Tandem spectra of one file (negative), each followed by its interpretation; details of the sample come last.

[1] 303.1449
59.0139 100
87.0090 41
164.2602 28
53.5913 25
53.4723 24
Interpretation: Composition C14H23O7-; not identified further. Confidence 0.98. The spectrum may be mixed. Observed at 1065 s. CE 30.
Annotated peaks: 59.0139 C2H3O2- | 87.0090 C3H3O3-

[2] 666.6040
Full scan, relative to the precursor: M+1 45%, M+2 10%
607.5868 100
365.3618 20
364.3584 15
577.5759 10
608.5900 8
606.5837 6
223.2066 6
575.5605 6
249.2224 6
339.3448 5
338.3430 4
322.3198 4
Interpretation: Ion formula probably C41H80NO5-. Observed at 1065 s. CE 30.

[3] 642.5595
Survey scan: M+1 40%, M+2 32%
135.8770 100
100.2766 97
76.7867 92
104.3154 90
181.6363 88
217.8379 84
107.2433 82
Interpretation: Composition C39H77ClNO3-; not identified further. Another ion of the same compound would help confirm this. Some main peaks are unassigned, so the spectrum may be mixed. Observed at 1065 s. CE 30.

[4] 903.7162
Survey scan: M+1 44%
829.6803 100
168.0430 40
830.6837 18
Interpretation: A weak lead: SM 43:1;O3, C48H97N2O7P, [M+CH3COO]-. Confidence 0.68. Observed at 1065 s. CE 30.
Annotated peaks: 168.0430 C4H11NO4P- | 829.6803 C47H94N2O7P- loss of C3H6O2

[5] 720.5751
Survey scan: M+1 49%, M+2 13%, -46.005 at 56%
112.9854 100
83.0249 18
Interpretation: Composition C41H77F3NO5-; not identified further. Another ion of the same compound would help confirm this. Confidence 0.98. Observed at 1066 s. CE 30.
Annotated peaks: 112.9854 C2F3O2-

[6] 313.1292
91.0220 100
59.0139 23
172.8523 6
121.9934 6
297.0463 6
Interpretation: Ion formula probably C15H21O7-. Another ion of the same compound would help confirm this. Some main peaks are unassigned, so the spectrum may be mixed. The spectrum may be mixed. Observed at 1066 s. CE 30.

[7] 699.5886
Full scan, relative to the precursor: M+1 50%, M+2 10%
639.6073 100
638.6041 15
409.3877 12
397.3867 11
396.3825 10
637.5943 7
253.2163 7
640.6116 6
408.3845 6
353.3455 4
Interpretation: Reads as inorganic or metal-containing ion. A better scan would help confirm this. Confidence 0.78. Observed at 1067 s. CE 30.

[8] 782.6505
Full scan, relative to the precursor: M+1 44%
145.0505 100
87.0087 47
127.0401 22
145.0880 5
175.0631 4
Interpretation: Ion formula probably C46H88NO8-. Another ion of the same compound would help confirm this. Confidence 0.61. Observed at 1067 s. CE 30.
Annotated peaks: 87.0087 C3H3O3- | 127.0401 C6H7O3- | 145.0505 C6H9O4-

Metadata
Species: Caenorhabditis elegans
Acquired on: Thermo Orbitrap ID-X Tribrid
Medium: NGM plates with OP50, 51 mM NaCl
Genotype: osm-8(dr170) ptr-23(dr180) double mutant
Method: negative mode lipidomics, C18
Time: day 1 adult
Material: whole worms (day 1 adults)
This injection: sample source: C.Elegans tissue
Project: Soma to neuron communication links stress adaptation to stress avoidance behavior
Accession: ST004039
